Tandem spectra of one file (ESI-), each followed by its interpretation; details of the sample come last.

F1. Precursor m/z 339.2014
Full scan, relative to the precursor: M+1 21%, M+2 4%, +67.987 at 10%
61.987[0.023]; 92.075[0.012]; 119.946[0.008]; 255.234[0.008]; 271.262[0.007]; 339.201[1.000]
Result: Best ion formula, uncertain: C19H31O3S-. A better scan would help confirm this. It comes off at 14.6 min. Collision energy 24.

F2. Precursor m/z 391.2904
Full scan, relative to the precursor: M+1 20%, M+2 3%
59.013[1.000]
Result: Ranked ion formulas (unconfirmed): C21H43O4S- 0.14. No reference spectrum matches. It comes off at 14.6 min. Collision energy 24.

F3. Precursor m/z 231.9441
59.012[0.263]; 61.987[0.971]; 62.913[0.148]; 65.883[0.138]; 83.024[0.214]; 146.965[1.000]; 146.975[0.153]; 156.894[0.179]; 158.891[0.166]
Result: Likely inorganic or metal-containing ion. (p = 0.80). It comes off at 14.7 min. Collision energy 24.

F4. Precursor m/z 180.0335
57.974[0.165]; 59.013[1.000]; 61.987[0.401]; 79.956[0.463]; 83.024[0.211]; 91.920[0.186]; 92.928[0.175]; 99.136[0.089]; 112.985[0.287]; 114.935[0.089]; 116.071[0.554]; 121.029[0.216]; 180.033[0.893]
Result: Ranked ion formulas (unconfirmed): C5H10NO4S- 0.41. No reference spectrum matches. It comes off at 14.7 min. Collision energy 24.

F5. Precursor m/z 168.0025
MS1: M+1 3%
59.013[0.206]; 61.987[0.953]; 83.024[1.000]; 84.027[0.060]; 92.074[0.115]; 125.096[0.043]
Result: No formula scored well. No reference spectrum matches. It comes off at 14.7 min. Collision energy 24.

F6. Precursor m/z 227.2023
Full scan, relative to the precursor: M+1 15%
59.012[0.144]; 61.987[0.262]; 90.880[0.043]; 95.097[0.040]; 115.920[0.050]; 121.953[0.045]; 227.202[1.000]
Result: Best ion formula, uncertain: C14H27O2-. May be an in-source fragment. It comes off at 14.7 min. Collision energy 24.

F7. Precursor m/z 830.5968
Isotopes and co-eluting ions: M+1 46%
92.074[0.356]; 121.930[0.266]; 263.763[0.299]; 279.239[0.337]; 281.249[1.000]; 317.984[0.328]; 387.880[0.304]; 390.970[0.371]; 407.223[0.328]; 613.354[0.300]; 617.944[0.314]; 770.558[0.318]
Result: Best ion formula, uncertain: C45H85NO10P-. A better scan would help confirm this. Some main peaks are unassigned, so the spectrum may be mixed. It comes off at 14.7 min. Collision energy 24.

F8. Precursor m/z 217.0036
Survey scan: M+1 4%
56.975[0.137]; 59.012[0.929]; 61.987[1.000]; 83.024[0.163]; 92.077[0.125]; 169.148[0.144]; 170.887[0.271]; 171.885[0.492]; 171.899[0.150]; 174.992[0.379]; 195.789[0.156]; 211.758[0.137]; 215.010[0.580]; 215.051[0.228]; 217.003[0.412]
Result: Neutral losses: C2H2O to 174.992. No formula scored well. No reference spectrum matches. It comes off at 14.7 min. Collision energy 24.

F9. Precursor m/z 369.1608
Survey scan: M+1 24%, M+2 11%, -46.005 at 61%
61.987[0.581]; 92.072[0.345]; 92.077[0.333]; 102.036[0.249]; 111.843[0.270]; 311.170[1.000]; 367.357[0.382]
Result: No formula scored well. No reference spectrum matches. It comes off at 14.7 min. Collision energy 24.

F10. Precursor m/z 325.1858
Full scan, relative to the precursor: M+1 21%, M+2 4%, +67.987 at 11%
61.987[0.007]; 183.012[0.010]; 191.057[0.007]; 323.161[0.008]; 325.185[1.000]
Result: Ion formula C18H29O3S-; adduct and structure open. A better scan would help confirm this. It comes off at 14.7 min. Collision energy 24.

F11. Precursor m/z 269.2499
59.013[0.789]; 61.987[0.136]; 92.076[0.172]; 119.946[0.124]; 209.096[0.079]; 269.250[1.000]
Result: Ion formula C17H33O2-; adduct and structure open. A better scan would help confirm this. (p = 0.97) The spectrum may be mixed. It comes off at 14.7 min. Collision energy 24.

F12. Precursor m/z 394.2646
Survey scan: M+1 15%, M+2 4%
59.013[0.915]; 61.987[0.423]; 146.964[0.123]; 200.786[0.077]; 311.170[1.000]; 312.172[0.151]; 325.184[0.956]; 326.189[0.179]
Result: Ranked ion formulas (unconfirmed): C19H40NO5S- 0.10. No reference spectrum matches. It comes off at 14.7 min. Collision energy 24.

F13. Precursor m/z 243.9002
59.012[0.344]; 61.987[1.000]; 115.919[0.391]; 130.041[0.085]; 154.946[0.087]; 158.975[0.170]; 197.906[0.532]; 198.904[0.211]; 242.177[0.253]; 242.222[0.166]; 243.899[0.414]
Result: Likely inorganic or metal-containing ion. (p = 0.80). It comes off at 14.7 min. Collision energy 24.

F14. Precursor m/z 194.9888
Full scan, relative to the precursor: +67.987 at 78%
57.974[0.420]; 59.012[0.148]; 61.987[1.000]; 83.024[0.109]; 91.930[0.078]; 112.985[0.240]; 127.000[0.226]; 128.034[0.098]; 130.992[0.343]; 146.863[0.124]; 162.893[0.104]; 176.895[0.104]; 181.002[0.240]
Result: Ranked ion formulas (unconfirmed): C4H7N2O3S2- 0.26. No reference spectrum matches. It comes off at 14.7 min. Collision energy 24.

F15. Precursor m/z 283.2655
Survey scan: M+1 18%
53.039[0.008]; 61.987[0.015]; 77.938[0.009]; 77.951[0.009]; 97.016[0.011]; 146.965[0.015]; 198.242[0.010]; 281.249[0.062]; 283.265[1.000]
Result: Ion formula C18H35O2-; adduct and structure open. A better scan would help confirm this. It comes off at 14.8 min. Collision energy 24.

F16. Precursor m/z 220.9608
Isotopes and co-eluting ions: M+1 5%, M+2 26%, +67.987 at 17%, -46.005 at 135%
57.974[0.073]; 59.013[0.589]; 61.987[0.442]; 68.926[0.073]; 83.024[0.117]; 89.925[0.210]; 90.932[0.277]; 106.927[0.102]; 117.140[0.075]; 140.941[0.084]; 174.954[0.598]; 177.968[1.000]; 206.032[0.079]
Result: Likely inorganic or metal-containing ion. (p = 0.80). It comes off at 14.8 min. Collision energy 24.

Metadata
Sample origin: Homo sapiens
MS platform: Thermo Q Exactive Orbitrap
Study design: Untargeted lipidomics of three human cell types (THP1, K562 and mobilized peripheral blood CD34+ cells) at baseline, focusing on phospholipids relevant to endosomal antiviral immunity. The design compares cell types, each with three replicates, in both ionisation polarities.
Genotype: IFITM3 overexpression
Strain: K562
Material: cultured cells
Sample metadata: group: K562 Oe-IFITM3; chromatography: Reversed phase; ACQUITY UPLC HSS T3 (150 x 2.1mm,1.8um)
Project: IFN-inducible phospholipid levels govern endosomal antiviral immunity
